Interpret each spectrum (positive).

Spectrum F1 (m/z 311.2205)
55.0183 (319, C3H3O+), 55.0546 (65, C4H7+), 81.0698 (36), 83.0855 (194, C6H11+), 86.0963 (39), 107.0852 (50, C8H11+), 111.0803 (999, C7H11O+), 121.1011 (86, C9H13+), 149.0956 (38), 163.1123 (44, C11H15O+), 167.1062 (50, C10H15O2+), 185.9970 (37), 252.9560 (45), 311.2218 (163, precursor)
Result: Tentative composition C18H31O4+. This scan alone may not settle the call. Retention time: 5.8 min.

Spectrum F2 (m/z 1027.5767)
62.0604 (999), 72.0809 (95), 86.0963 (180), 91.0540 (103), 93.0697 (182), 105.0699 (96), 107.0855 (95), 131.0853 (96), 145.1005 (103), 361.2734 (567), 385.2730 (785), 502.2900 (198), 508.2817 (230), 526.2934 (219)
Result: Small ions: 145.1005 C11H13+, 131.0853 C10H11+, 107.0855 C8H11+, 105.0699 C8H9+, 93.0697 C7H9+, 91.0540 C7H7+, 86.0963 C5H12N+, 72.0809 C4H10N+, 62.0604 C2H8NO+. No formula scored well. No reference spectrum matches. Retention time: 6.0 min.

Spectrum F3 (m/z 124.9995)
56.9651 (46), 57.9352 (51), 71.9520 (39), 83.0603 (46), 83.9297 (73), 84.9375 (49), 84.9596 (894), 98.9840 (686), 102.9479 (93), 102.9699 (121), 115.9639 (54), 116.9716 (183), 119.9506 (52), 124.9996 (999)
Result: The ion is C2H6O4P+. Possibly formed in the source. Retention time: 6.0 min.

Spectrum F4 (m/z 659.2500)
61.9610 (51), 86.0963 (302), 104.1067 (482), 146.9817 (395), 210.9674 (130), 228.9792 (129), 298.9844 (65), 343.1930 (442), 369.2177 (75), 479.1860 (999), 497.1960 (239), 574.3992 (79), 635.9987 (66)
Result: Neutral losses: C6H12O6 to 479.1860. Small ions: 104.1067 C5H14NO+, 86.0963 C5H12N+. No formula scored well. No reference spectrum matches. Retention time: 5.9 min.

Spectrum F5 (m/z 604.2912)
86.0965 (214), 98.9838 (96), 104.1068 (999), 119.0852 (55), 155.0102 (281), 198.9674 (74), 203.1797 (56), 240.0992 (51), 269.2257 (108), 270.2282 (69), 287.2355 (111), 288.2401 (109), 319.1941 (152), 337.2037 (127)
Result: Small ions: 119.0852 C9H11+, 104.1068 C5H14NO+, 86.0965 C5H12N+. No formula scored well. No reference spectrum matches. Retention time: 5.9 min.

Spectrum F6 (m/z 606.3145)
86.0964 (256, C5H12N+), 104.1068 (999, C5H14NO+), 180.0877 (52), 276.9468 (46), 423.2498 (79), 492.7589 (50), 547.2415 (273, C27H41NaO8P+)
Result: A weak lead: LPC 22:6;O, C30H50NO8P, [M+Na]+. This scan alone may not settle the call. Retention time: 5.5 min.

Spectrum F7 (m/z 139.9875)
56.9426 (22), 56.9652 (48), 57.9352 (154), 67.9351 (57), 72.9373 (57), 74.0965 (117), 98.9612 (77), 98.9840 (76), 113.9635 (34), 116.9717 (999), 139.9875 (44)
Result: Likely inorganic or metal-containing ion. Retention time: 6.0 min.

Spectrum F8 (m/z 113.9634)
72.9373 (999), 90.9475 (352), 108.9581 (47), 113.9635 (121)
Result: Likely iron adduct ion: FeC2H4NO+. Retention time: 5.7 min.

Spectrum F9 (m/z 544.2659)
60.0447 (225, C2H6NO+), 79.0543 (164, C6H7+), 88.0392 (999, C3H6NO2+), 93.0696 (256, C7H9+), 98.9840 (363, H4O4P+), 105.0697 (191, C8H9+), 106.0497 (815, C3H8NO3+), 107.0854 (167, C8H11+), 117.0696 (212, C9H9+), 119.0854 (206, C9H11+), 131.0853 (200, C10H11+), 173.0207 (195, C3H10O6P+), 184.0737 (319, C5H15NO4P+), 359.2583 (326, C23H35O3+)
Result: Probably LPS 20:5, C26H42NO9P, as [M+H]+. Retention time: 5.7 min.

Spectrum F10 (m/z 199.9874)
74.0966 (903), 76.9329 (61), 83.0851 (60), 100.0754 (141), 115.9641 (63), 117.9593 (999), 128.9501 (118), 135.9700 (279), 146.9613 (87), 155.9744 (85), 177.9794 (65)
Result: Likely inorganic or metal-containing ion. Retention time: 5.8 min.

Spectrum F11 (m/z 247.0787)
65.0388 (259, C5H5+), 67.0544 (137, C5H7+), 84.9591 (45), 91.0540 (235, C7H7+ (piece *c1ccc(C)cc1)), 95.0490 (31), 107.0849 (46, C8H11+), 109.0645 (289, C7H9O+), 119.0600 (233), 124.0867 (248), 135.0800 (41, C9H11O+), 155.0159 (999, C7H7O2S+ (piece *S(=O)(=O)c1ccc(C)cc1)), 208.8824 (57), 226.8930 (64), 247.0785 (651, precursor)
Result: Likely 1-methyl-4-(4-methylphenyl)sulfonylbenzene, Cc1ccc(S(=O)(=O)c2ccc(C)cc2)cc1 (C14H14O2S, [M+H]+). Class: Benzene and substituted derivatives. Retention time: 5.6 min.
Structure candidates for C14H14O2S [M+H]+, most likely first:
- 1-methyl-4-(4-methylphenyl)sulfonylbenzene, Cc1ccc(S(=O)(=O)c2ccc(C)cc2)cc1 (0.75)
- not listed (0.25)

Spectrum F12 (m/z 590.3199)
67.0545 (94, C5H7+), 79.0543 (79, C6H7+), 81.0699 (67, C6H9+), 86.0964 (444, C5H12N+), 91.0541 (83, C7H7+), 93.0697 (88, C7H9+), 95.0853 (45, C7H11+), 104.1068 (43, C5H14NO+), 105.0697 (55, C8H9+), 119.0853 (52, C9H11+), 146.9814 (999, C2H5NaO4P+), 385.2730 (106, C25H37O3+), 407.2549 (200), 531.2471 (244, C27H41NaO7P+)
Result: A weak lead: LPC 22:6, C30H50NO7P, [M+Na]+. Retention time: 6.0 min.

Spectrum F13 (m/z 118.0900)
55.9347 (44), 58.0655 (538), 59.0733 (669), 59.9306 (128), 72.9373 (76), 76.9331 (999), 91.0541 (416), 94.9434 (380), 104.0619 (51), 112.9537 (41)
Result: No formula scored well. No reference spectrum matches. Retention time: 5.5 min.

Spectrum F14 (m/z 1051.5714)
62.0604 (774, C2H8NO+), 67.0545 (130, C5H7+), 72.0810 (112, C4H10N+), 81.0699 (118, C6H9+), 86.0964 (254, C5H12N+), 91.0541 (171, C7H7+), 93.0700 (183, C7H9+), 104.1068 (999, C5H14NO+), 105.0697 (121, C8H9+), 131.0852 (112, C10H11+), 184.0731 (284, C5H15NO4P+), 385.2732 (857), 508.2827 (187), 526.2914 (236)
Result: A weak lead: LPE 22:6, C27H44NO7P, [2M+H]+. Another ion of the same compound would help confirm this. Retention time: 6.0 min.

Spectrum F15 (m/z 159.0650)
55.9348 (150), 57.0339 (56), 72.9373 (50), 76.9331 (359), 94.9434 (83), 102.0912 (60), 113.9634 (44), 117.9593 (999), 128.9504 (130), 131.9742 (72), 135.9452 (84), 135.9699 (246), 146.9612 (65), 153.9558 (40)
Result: Ion C7H11O4+, likely [M+H]+ of C7H10O4; structure open. Some main peaks are unassigned, so the spectrum may be mixed. Retention time: 5.5 min.

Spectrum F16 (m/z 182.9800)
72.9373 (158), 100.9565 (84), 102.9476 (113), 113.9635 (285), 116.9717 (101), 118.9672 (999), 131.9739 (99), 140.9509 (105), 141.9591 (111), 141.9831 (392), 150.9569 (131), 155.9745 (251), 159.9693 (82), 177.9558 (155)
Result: Likely inorganic or metal-containing ion. Retention time: 5.9 min.

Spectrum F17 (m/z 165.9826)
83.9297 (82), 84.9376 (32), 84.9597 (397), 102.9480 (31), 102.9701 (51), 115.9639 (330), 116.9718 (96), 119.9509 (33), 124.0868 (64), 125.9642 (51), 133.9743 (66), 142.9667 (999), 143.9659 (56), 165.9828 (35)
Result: Likely inorganic or metal-containing ion. Retention time: 5.8 min.

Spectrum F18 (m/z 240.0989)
71.0730 (14), 86.0963 (620, C5H12N+), 87.0997 (17), 98.9845 (14), 120.9294 (14), 124.9996 (655, C2H6O4P+), 143.1792 (15), 181.0257 (458, C5H10O5P+), 182.1100 (16), 184.0729 (14), 211.9433 (15), 240.0992 (999, precursor)
Result: [M]+ of C8H19NO5P; a weak lead is C[N+](C)(C)CCOP(=O)(O)OCCC=O or something close to it. Class: Organic phosphoric acids and derivatives. Retention time: 5.9 min.
Structure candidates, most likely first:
- Glycero-3-phosphocholine, C[N+](C)(C)CCOP(=O)([O-])OCC(O)CO as [M+H-H2O]+ (0.30)
- C[N+](C)(C)CCOP(=O)(O)OCCC=O as [M]+ (0.21)
- C[N+](C)(C)CCOP(=O)([O-])OCC1CO1 as [M+H]+ (0.06)
- 2-oxopropyl 2-(trimethylazaniumyl)ethyl phosphate, CC(=O)COP(=O)([O-])OCC[N+](C)(C)C as [M]+ (0.06)
- not listed (0.37)

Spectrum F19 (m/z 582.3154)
86.0965 (199, C5H12N+), 104.1068 (999, C5H14NO+), 146.9819 (82, C2H5NaO4P+), 399.2489 (75), 523.2415 (188, C25H41NaO8P+)
Result: A weak lead: PC 20:3, C28H50NO8P, [M+Na]+. Retention time: 5.5 min.

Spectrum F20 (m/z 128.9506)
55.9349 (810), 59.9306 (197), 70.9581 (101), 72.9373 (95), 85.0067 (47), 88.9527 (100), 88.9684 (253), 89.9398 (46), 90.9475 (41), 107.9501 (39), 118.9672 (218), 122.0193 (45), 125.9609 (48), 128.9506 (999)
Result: Likely inorganic or metal-containing ion. Retention time: 5.5 min.

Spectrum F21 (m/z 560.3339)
60.0811 (37), 86.0964 (188, C5H12N+), 104.1068 (876, C5H14NO+), 124.9998 (53, C2H6O4P+), 184.0730 (999, C5H15NO4P+), 185.0762 (30), 264.9292 (27), 519.7675 (31), 542.3211 (27), 560.3298 (35, precursor)
Result: Ion C28H51NO8P+, likely [M+H]+ of C28H50NO8P; structure open. Class: Glycerophospholipids. Retention time: 5.6 min.

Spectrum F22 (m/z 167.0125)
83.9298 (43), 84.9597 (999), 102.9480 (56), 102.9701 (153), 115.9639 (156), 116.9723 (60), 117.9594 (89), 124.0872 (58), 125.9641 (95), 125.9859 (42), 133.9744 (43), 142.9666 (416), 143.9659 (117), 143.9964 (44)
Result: Likely inorganic or metal-containing ion. Retention time: 5.8 min.

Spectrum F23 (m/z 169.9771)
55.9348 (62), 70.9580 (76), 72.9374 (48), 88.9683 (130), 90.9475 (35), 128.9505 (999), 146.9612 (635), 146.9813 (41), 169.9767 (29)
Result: Likely inorganic or metal-containing ion. Retention time: 5.5 min.

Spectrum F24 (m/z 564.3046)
67.0545 (75, C5H7+), 79.0542 (71, C6H7+), 81.0700 (96, C6H9+), 86.0964 (426, C5H12N+), 93.0697 (67, C7H9+), 95.0854 (36), 104.1068 (67, C5H14NO+), 119.0854 (72, C9H11+), 121.1012 (36), 146.9816 (999, C2H5NaO4P+), 359.2574 (61, C23H35O3+), 381.2403 (182), 505.2325 (306, C25H39NaO7P+), 564.3062 (37, precursor)
Result: Probably LPC 20:5, C28H48NO7P, as [M+Na]+. Retention time: 5.7 min.

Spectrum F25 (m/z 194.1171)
58.0655 (149, C3H8N+), 71.9521 (54), 107.0489 (34, C7H7O+), 111.9680 (64), 112.9664 (29), 112.9781 (23), 129.9792 (43), 130.9660 (28), 135.0438 (548, C8H7O2+), 136.0470 (11), 148.9769 (60), 194.1172 (999, precursor)
Result: Tentatively (4-carboxyphenyl)methyl-trimethylazanium, C[N+](C)(C)Cc1ccc(C(=O)O)cc1 (C11H16NO2, [M]+). Retention time: 5.5 min.
Structure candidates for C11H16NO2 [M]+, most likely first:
- (4-carboxyphenyl)methyl-trimethylazanium, C[N+](C)(C)Cc1ccc(C(=O)O)cc1 (0.53)
- not listed (0.47)

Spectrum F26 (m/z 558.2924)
71.0731 (42), 71.0859 (35), 86.0964 (999, C5H12N+), 89.0595 (232), 104.1069 (275, C5H14NO+), 133.0862 (66), 162.9554 (990, C2H5KO4P+), 184.0727 (134), 335.1665 (38), 337.2731 (116, C21H37O3+), 375.2468 (34), 499.2209 (488, C23H41KO7P+), 500.2236 (56), 558.2961 (131, precursor)
Result: Ion C26H50KNO7P+, likely [M+K]+ of C26H50NO7P; structure open. Retention time: 5.9 min.

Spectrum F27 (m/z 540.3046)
67.0544 (83, C5H7+), 81.0700 (48, C6H9+), 86.0963 (379, C5H12N+), 93.0695 (59, C7H9+), 104.1067 (236, C5H14NO+), 146.9816 (999, C2H5NaO4P+), 184.0732 (229), 206.0560 (46, C5H14NNaO4P+), 270.9435 (44), 335.2573 (216, C21H35O3+), 351.8291 (47), 357.2408 (70), 481.2333 (326, C23H39NaO7P+), 512.6696 (51)
Result: A weak lead: LPC 18:3, C26H48NO7P, [M+Na]+. Retention time: 5.6 min.

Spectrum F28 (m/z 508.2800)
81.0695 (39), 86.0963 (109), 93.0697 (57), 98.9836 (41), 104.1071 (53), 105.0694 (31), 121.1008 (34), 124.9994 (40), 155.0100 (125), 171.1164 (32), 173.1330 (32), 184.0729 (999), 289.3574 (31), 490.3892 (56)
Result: Small ions: 104.1071 C5H14NO+, 93.0697 C7H9+, 86.0963 C5H12N+. Tentative formulas, best first: C27H43NO6P+ (score 0.15, explains 85%). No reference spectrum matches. Retention time: 6.0 min.

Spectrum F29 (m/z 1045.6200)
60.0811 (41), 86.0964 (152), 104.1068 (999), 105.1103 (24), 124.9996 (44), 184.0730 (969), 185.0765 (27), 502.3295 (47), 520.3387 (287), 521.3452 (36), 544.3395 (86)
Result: Small ions: 104.1068 C5H14NO+, 86.0964 C5H12N+. No formula scored well. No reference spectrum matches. Retention time: 6.0 min.

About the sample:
Organism: Mus musculus
MS platform: Q Exactive
Preparation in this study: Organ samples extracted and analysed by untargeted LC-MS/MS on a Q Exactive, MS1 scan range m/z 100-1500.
Sex: female
Material: liver
Data set: ABX 3D Mouse Plates 22-28
